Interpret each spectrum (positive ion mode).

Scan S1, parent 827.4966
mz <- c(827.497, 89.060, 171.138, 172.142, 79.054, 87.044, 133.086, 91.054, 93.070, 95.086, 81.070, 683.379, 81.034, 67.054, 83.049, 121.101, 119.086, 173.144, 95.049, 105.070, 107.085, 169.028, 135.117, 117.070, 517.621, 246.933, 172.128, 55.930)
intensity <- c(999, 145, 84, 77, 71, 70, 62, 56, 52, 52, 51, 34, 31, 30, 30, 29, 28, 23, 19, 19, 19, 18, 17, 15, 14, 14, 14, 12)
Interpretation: [M+Na]+ of C38H76O17; best candidate, uncertain: CCCCCCCC(=O)OCCOCCOCCOCCOCCOCCOCCOCCOCCOCCOCCOCCOCCOCCOCCO. This ion alone may not settle the call. Estimated probability 0.69. Observed at 5.3 min.
Annotated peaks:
- 67.054 = C5H7+
- 79.054 = C6H7+
- 81.034 = C5H5O+
- 81.070 = C6H9+
- 83.049 = C5H7O+
- 87.044 = C4H7O2+
- 89.060 = C4H9O2+
- 91.054 = C7H7+
- 93.070 = C7H9+
- 95.049 = C6H7O+
- 95.086 = C7H11+
- 105.070 = C8H9+
- 107.085 = C8H11+
- 117.070 = C9H9+
- 119.086 = C9H11+
- 121.101 = C9H13+
- 135.117 = C10H15+
- 171.138 = C10H19O2+
- 683.379 = C30H60NaO15+
- 827.497 = C38H76NaO17+ precursor

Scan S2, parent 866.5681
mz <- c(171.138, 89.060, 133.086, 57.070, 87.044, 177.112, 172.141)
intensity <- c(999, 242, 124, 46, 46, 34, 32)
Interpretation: Likely CCCCCCCC(=O)OCCOCCOCCOCCOCCOCCOCCOCCOCCOCCOCCOCCOCCOCCOCCOCCO (C40H80O18, [M+NH4]+). Estimated probability 0.73. Observed at 5.3 min.
Annotated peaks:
- 57.070 = C4H9+ (*CCCC)
- 87.044 = C4H7O2+
- 89.060 = C4H9O2+ (*CCOCCO)
- 171.138 = C10H19O2+ (*CCOC(=O)CCCCCCC)
Chance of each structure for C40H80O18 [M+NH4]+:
- 0.73 CCCCCCCC(=O)OCCOCCOCCOCCOCCOCCOCCOCCOCCOCCOCCOCCOCCOCCOCCOCCO
- 0.27 not listed

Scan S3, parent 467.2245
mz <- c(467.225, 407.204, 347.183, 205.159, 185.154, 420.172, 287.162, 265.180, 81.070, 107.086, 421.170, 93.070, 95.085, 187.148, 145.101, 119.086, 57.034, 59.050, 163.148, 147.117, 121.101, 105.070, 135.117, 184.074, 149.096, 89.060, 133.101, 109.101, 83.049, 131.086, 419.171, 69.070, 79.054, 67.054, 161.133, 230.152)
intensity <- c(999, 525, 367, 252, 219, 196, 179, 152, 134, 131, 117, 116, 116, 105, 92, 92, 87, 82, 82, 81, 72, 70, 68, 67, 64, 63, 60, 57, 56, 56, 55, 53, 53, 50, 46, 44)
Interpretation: C22H36NaO9+; most likely C22H36O9 as [M+Na]+. No structure assigned. Estimated probability 0.87. Observed at 5.5 min.
Annotated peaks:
- 57.034 = C3H5O+
- 59.050 = C3H7O+
- 67.054 = C5H7+
- 69.070 = C5H9+
- 79.054 = C6H7+
- 81.070 = C6H9+
- 83.049 = C5H7O+
- 89.060 = C4H9O2+
- 93.070 = C7H9+
- 95.085 = C7H11+
- 105.070 = C8H9+
- 107.086 = C8H11+
- 109.101 = C8H13+
- 119.086 = C9H11+
- 121.101 = C9H13+
- 131.086 = C10H11+
- 135.117 = C10H15+
- 145.101 = C11H13+
- 147.117 = C11H15+
- 149.096 = C10H13O+
- 161.133 = C12H17+
- 163.148 = C12H19+
- 184.074 = C9H12O4+•
- 185.154 = C11H21O2+
- 187.148 = C14H19+
- 205.159 = C14H21O+
- 265.180 = C16H25O3+
- 287.162 = C16H24NaO3+
- 347.183 = C18H28NaO5+
- 407.204 = C20H32NaO7+ (C2H4O2 lost)
- 467.225 = C22H36NaO9+ precursor

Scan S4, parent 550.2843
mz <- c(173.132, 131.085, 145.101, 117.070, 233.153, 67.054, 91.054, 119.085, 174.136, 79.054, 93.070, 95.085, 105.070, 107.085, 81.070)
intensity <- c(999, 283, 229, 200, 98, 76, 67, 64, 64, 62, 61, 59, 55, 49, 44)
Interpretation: C25H44NO12+; most likely C25H40O12 as [M+NH4]+. No structure assigned. Estimated probability 0.79. Observed at 5.4 min.
Annotated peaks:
- 67.054 = C5H7+
- 79.054 = C6H7+
- 81.070 = C6H9+
- 91.054 = C7H7+
- 93.070 = C7H9+
- 95.085 = C7H11+
- 105.070 = C8H9+
- 107.085 = C8H11+
- 117.070 = C9H9+
- 119.085 = C9H11+
- 131.085 = C10H11+
- 145.101 = C11H13+
- 173.132 = C13H17+
- 233.153 = C15H21O2+

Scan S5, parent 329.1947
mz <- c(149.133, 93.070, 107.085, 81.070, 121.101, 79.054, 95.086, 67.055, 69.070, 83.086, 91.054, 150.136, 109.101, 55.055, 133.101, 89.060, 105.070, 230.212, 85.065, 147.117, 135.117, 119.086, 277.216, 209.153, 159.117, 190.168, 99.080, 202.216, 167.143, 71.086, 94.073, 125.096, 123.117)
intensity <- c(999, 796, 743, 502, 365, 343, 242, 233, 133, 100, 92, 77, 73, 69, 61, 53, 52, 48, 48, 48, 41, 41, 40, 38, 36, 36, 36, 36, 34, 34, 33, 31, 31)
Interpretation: C17H29O6+; most likely C17H28O6 as [M+H]+. No structure assigned. Estimated probability 0.84. Observed at 5.4 min.
Annotated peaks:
- 55.055 = C4H7+
- 67.055 = C5H7+
- 69.070 = C5H9+
- 79.054 = C6H7+
- 81.070 = C6H9+
- 83.086 = C6H11+
- 85.065 = C5H9O+
- 89.060 = C4H9O2+
- 91.054 = C7H7+
- 93.070 = C7H9+
- 95.086 = C7H11+
- 105.070 = C8H9+
- 107.085 = C8H11+
- 109.101 = C8H13+
- 119.086 = C9H11+
- 121.101 = C9H13+
- 135.117 = C10H15+
- 147.117 = C11H15+
- 149.133 = C11H17+

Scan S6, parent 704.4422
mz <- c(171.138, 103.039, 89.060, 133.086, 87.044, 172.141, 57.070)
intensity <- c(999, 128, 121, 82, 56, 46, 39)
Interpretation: [M+NH4]+ of C32H62O15; best candidate, uncertain: CCCCCCCC(=O)OCCOCCOCCOCCOCCOCCOCCOCCOCCOCCOCCOCC(=O)O. Estimated probability 0.54. Observed at 5.3 min.
Annotated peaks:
- 87.044 = C4H7O2+
- 89.060 = C4H9O2+
- 103.039 = C4H7O3+
- 171.138 = C10H19O2+
Chance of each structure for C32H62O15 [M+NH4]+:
- 0.54 CCCCCCCC(=O)OCCOCCOCCOCCOCCOCCOCCOCCOCCOCCOCCOCC(=O)O
- 0.03 CCCCCCCC(=O)OCCOC(=O)COCCOCCOCCOCCOCCOCCOCCOCCOCCOCCO (in silico)
- 0.43 not listed

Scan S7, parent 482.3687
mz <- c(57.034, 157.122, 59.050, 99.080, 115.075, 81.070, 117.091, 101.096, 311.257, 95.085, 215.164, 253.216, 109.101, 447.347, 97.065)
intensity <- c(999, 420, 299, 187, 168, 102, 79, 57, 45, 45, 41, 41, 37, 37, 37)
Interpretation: C24H52NO8+; most likely C24H48O8 as [M+NH4]+. No structure assigned. Estimated probability 0.88. Observed at 5.5 min.
Annotated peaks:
- 57.034 = C3H5O+
- 59.050 = C3H7O+
- 81.070 = C6H9+
- 95.085 = C7H11+
- 99.080 = C6H11O+
- 101.096 = C6H13O+
- 115.075 = C6H11O2+
- 117.091 = C6H13O2+
- 157.122 = C9H17O2+
- 215.164 = C12H23O3+
- 253.216 = C16H29O2+
Chance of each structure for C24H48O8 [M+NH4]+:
- 0.10 C=CCOCC(C)OCC(C)OCC(C)OCC(C)OCC(C)OCC(C)OCC(C)O (in silico)
- 0.08 1,5,9,13,17,21,25,29-octaoxacyclodotriacontane, C1COCCCOCCCOCCCOCCCOCCCOCCCOCCCOC1
- 0.82 not listed

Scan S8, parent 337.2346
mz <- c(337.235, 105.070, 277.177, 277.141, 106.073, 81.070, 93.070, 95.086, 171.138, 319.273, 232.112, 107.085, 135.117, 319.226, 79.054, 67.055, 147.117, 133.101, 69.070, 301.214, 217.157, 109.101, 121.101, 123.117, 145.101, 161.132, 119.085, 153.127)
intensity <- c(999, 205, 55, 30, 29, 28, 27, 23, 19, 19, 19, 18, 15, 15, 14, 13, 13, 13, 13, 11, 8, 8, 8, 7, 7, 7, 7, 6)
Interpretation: C18H34NaO4+; most likely C18H34O4 as [M+Na]+. No structure assigned. A better scan would help confirm this. Estimated probability 0.74. Observed at 5.5 min.
Annotated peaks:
- 67.055 = C5H7+
- 69.070 = C5H9+
- 79.054 = C6H7+
- 81.070 = C6H9+
- 93.070 = C7H9+
- 95.086 = C7H11+
- 105.070 = C8H9+
- 107.085 = C8H11+
- 135.117 = C10H15+
- 147.117 = C11H15+
- 171.138 = C10H19O2+
- 277.177 = C15H26NaO3+ (C3H8O lost)
- 337.235 = C18H34NaO4+ precursor

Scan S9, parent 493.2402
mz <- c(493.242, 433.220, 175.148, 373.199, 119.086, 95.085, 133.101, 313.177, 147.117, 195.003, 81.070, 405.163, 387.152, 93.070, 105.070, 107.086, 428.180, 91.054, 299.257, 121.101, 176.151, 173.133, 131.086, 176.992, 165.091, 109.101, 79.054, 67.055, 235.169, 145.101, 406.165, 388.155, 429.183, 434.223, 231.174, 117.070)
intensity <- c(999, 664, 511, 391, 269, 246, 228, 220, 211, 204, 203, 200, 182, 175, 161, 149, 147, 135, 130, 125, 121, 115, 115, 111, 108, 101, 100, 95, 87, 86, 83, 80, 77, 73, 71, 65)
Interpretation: C24H38NaO9+; most likely C24H38O9 as [M+Na]+. No structure assigned. Estimated probability 0.90. Observed at 5.5 min.
Annotated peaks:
- 67.055 = C5H7+
- 79.054 = C6H7+
- 81.070 = C6H9+
- 91.054 = C7H7+
- 93.070 = C7H9+
- 95.085 = C7H11+
- 105.070 = C8H9+
- 107.086 = C8H11+
- 109.101 = C8H13+
- 117.070 = C9H9+
- 119.086 = C9H11+
- 121.101 = C9H13+
- 131.086 = C10H11+
- 145.101 = C11H13+
- 147.117 = C11H15+
- 165.091 = C10H13O2+
- 173.133 = C13H17+
- 175.148 = C13H19+
- 231.174 = C16H23O+
- 235.169 = C15H23O2+
- 299.257 = C18H35O3+
- 313.177 = C18H26NaO3+
- 373.199 = C20H30NaO5+
- 433.220 = C22H34NaO7+ (C2H4O2 lost)
- 493.242 = C24H38NaO9+ precursor

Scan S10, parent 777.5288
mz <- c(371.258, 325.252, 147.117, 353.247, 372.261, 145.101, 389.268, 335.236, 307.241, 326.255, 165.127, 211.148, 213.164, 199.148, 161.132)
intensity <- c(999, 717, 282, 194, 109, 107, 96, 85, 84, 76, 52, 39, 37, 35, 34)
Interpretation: Best ion formula, uncertain: C48H73O8+. Estimated probability 0.90. Observed at 5.4 min.
Annotated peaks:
- 145.101 = C11H13+
- 147.117 = C11H15+
- 165.127 = C11H17O+
- 307.241 = C23H31+
- 325.252 = C23H33O+
- 335.236 = C24H31O+
- 353.247 = C24H33O2+
- 371.258 = C24H35O3+
- 389.268 = C24H37O4+

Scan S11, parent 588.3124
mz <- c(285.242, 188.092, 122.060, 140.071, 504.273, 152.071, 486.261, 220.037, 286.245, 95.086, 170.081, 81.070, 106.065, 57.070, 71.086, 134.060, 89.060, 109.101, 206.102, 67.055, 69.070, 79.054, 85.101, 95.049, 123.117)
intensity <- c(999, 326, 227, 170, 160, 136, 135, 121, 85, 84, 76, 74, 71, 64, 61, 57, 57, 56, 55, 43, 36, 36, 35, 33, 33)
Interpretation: Best ion formula, uncertain: C25H51NO12P+. Estimated probability 0.50. Observed at 5.4 min.
Annotated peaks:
- 57.070 = C4H9+
- 67.055 = C5H7+
- 71.086 = C5H11+
- 81.070 = C6H9+
- 89.060 = C4H9O2+
- 95.086 = C7H11+
- 106.065 = C7H8N+
- 109.101 = C8H13+
- 122.060 = C7H8NO+
- 134.060 = C8H8NO+
- 140.071 = C7H10NO2+
- 152.071 = C8H10NO2+
- 170.081 = C8H12NO3+
- 188.092 = C8H14NO4+
- 206.102 = C8H16NO5+
- 220.037 = C7H11NO5P+
- 285.242 = C17H33O3+
- 486.261 = C24H41NO7P+
- 504.273 = C24H43NO8P+ (CH8O4 lost)

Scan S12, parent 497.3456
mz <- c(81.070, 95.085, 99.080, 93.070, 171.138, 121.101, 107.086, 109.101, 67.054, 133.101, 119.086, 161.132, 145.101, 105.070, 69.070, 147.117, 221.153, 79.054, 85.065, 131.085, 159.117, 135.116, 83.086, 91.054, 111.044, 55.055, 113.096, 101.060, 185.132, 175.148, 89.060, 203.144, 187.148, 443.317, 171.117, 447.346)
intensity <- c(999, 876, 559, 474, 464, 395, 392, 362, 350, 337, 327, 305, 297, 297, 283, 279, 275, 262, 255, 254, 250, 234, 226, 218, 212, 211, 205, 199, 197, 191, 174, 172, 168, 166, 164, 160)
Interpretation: Best ion formula, uncertain: C28H49O7+. This ion alone may not settle the call. Estimated probability 0.89. Observed at 5.4 min.
Annotated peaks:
- 55.055 = C4H7+
- 67.054 = C5H7+
- 69.070 = C5H9+
- 79.054 = C6H7+
- 81.070 = C6H9+
- 83.086 = C6H11+
- 85.065 = C5H9O+
- 91.054 = C7H7+
- 93.070 = C7H9+
- 95.085 = C7H11+
- 99.080 = C6H11O+
- 101.060 = C5H9O2+
- 105.070 = C8H9+
- 107.086 = C8H11+
- 109.101 = C8H13+
- 111.044 = C6H7O2+
- 113.096 = C7H13O+
- 119.086 = C9H11+
- 121.101 = C9H13+
- 131.085 = C10H11+
- 135.116 = C10H15+
- 145.101 = C11H13+
- 147.117 = C11H15+
- 159.117 = C12H15+
- 161.132 = C12H17+
- 171.117 = C13H15+
- 171.138 = C10H19O2+
- 175.148 = C13H19+
- 185.132 = C14H17+
- 187.148 = C14H19+
- 203.144 = C14H19O+
- 221.153 = C14H21O2+
- 443.317 = C28H43O4+ (3 H2O lost)

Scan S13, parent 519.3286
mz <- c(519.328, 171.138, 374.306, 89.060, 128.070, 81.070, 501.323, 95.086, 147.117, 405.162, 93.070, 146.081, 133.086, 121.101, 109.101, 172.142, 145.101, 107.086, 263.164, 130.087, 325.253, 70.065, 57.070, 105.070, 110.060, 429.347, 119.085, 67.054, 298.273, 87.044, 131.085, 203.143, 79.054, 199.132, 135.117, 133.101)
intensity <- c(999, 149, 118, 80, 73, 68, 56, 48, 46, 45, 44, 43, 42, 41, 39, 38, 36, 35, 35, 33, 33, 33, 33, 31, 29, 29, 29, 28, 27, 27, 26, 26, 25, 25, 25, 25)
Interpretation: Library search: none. No formula scored well. Low-mass fragments fit 147.117 C11H15+, 146.081 C6H12NO3+, 145.101 C11H13+, 135.117 C10H15+, 131.085 C10H11+, 130.087 C6H12NO2+, 128.070 C6H10NO2+, 121.101 C9H13+, 119.085 C9H11+, 110.060 C6H8NO+, 109.101 C8H13+, 107.086 C8H11+, 105.070 C8H9+, 95.086 C7H11+, 93.070 C7H9+, 89.060 C4H9O2+, 87.044 C4H7O2+, 81.070 C6H9+, 79.054 C6H7+, 70.065 C4H8N+, 67.054 C5H7+, 57.070 C4H9+. Commonly read as 89.060 (polyethylene glycol unit), 70.065 (proline immonium), though other structures fit. Observed at 5.4 min.

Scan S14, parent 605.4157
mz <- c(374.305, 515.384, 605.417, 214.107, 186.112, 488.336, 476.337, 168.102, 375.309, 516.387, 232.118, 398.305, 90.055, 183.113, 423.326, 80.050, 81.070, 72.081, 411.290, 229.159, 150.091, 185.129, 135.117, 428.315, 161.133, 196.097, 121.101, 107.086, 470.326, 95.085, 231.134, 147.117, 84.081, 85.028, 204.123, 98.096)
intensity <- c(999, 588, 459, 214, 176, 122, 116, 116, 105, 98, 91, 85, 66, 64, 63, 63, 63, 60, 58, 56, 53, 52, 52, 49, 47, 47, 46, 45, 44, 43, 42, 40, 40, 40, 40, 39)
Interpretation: Best ion formula, uncertain: C34H57N2O7+. Estimated probability 0.53. Observed at 5.3 min.
Annotated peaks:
- 72.081 = C4H10N+
- 80.050 = C5H6N+
- 81.070 = C6H9+
- 90.055 = C3H8NO2+
- 95.085 = C7H11+
- 107.086 = C8H11+
- 121.101 = C9H13+
- 135.117 = C10H15+
- 147.117 = C11H15+
- 150.091 = C9H12NO+
- 161.133 = C12H17+
- 168.102 = C9H14NO2+
- 183.113 = C9H15N2O2+
- 185.129 = C9H17N2O2+
- 186.112 = C9H16NO3+
- 196.097 = C10H14NO3+
- 214.107 = C10H16NO4+
- 229.159 = C16H21O+
- 231.134 = C10H19N2O4+
- 232.118 = C10H18NO5+
- 374.305 = C24H40NO2+
- 398.305 = C26H40NO2+
- 411.290 = C27H39O3+
- 423.326 = C29H43O2+
- 428.315 = C27H42NO3+
- 470.326 = C29H44NO4+
- 476.337 = C28H46NO5+
- 488.336 = C29H46NO5+
- 515.384 = C31H51N2O4+ (C3H6O3 lost)
- 605.417 = C34H57N2O7+ precursor

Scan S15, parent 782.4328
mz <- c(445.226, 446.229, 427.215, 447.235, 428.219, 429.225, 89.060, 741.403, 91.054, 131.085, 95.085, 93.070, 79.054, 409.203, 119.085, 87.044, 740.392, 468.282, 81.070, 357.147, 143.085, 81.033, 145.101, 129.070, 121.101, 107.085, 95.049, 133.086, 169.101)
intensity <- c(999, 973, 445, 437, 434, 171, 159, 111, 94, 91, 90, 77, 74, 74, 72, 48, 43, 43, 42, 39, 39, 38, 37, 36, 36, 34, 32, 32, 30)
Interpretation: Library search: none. No formula scored well. Low-mass fragments fit 131.085 C10H11+, 119.085 C9H11+, 95.085 C7H11+, 93.070 C7H9+, 91.054 C7H7+, 89.060 C4H9O2+, 79.054 C6H7+. Commonly read as 89.060 (polyethylene glycol unit), though other structures fit. Observed at 5.4 min.

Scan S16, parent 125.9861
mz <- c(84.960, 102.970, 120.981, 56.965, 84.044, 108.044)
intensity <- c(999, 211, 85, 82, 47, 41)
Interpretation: Probably not a sample metabolite as such: calcium adduct ion, CaC3H4NO2+. Estimated probability 0.65. Observed at 5.4 min.

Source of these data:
Sample origin: Homo sapiens
Mass spectrometer: Q Exactive
Study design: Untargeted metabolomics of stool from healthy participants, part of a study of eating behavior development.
Method: C18 RP-UHPLC, Q Exactive, positive mode
Clinical group: healthy
Extract: ethanol-water (9:1)
Material: stool
Data set: SEED Group - Eating behavior development in infants
Keywords: Metabolomics
